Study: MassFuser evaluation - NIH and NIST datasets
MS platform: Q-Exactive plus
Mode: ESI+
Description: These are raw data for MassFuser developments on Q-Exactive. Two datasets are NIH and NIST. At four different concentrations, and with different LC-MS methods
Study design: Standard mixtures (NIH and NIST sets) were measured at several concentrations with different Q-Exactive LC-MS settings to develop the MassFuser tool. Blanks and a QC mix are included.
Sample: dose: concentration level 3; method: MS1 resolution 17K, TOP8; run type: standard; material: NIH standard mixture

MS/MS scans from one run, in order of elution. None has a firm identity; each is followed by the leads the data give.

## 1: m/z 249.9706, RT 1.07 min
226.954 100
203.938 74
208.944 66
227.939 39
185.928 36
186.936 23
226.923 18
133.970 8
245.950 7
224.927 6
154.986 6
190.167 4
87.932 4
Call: Likely inorganic or metal-containing ion. (p = 0.80)

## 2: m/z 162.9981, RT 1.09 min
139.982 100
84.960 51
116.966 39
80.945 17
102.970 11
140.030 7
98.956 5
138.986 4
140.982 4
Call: Likely inorganic or metal-containing ion. A better scan would help confirm this. (p = 0.78)

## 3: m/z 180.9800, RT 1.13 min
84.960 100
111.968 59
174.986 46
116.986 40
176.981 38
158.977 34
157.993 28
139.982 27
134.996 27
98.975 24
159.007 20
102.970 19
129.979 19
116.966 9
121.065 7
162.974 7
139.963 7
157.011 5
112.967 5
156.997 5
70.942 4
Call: Likely inorganic or metal-containing ion. A better scan would help confirm this. (p = 0.78)

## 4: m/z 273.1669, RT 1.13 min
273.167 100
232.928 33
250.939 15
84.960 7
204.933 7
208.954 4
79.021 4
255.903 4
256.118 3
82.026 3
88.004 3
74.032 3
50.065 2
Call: Likely inorganic or metal-containing ion. A better scan would help confirm this. (p = 0.78)

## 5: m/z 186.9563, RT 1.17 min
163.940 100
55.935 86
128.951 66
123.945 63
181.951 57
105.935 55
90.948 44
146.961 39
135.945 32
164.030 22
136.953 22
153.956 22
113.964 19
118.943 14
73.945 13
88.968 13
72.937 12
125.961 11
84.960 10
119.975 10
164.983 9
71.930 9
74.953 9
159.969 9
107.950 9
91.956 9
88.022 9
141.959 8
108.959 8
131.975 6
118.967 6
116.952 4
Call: Likely inorganic or metal-containing ion. (p = 0.80)

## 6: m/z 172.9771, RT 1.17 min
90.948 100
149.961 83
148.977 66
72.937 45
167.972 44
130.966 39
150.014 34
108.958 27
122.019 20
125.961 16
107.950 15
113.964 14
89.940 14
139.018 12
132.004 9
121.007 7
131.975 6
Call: Likely inorganic or metal-containing ion. (p = 0.80)

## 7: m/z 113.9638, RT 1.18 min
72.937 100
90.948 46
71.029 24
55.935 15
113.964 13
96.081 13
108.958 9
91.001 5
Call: Reads as iron adduct ion (FeC2H4NO+). (p = 0.97)

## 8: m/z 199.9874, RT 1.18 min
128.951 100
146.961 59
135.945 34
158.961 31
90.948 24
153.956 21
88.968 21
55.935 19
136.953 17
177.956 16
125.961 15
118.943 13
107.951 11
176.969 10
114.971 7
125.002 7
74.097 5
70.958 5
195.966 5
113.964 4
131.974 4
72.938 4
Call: Likely inorganic or metal-containing ion. (p = 0.80)

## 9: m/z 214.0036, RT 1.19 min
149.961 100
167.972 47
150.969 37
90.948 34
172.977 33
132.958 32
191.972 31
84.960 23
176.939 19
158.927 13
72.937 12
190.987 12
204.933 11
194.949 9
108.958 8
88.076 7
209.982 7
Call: Likely inorganic or metal-containing ion. (p = 0.80)

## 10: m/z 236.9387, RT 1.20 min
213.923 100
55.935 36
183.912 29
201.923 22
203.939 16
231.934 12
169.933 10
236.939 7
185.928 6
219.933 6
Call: Likely inorganic or metal-containing ion. (p = 0.80)

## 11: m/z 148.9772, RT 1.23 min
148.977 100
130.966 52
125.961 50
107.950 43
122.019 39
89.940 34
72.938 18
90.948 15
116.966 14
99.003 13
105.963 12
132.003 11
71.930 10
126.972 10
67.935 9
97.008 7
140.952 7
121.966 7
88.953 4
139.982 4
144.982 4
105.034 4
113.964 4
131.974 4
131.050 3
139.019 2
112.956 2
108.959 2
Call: Likely inorganic or metal-containing ion. (p = 0.80)

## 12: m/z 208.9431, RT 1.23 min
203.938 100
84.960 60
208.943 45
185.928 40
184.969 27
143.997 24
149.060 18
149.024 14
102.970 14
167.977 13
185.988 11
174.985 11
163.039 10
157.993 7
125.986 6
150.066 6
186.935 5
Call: Likely inorganic or metal-containing ion. (p = 0.80)

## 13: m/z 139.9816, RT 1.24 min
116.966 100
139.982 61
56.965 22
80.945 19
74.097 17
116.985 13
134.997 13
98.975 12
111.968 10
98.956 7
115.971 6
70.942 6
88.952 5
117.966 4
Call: Likely inorganic or metal-containing ion. (p = 0.80)

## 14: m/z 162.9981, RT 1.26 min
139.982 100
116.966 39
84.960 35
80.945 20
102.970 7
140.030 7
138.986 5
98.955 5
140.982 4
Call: Likely inorganic or metal-containing ion. A better scan would help confirm this. (p = 0.78)

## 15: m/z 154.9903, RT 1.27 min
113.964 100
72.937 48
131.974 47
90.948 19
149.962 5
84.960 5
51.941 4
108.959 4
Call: Likely inorganic or metal-containing ion. (p = 0.80)

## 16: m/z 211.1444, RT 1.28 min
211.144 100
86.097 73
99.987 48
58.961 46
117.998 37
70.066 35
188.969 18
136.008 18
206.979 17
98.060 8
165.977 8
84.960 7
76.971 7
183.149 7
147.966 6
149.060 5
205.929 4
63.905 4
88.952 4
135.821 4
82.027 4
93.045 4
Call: C11H19N2O2+; most likely C11H18N2O2 as [M+H]+. No structure assigned.
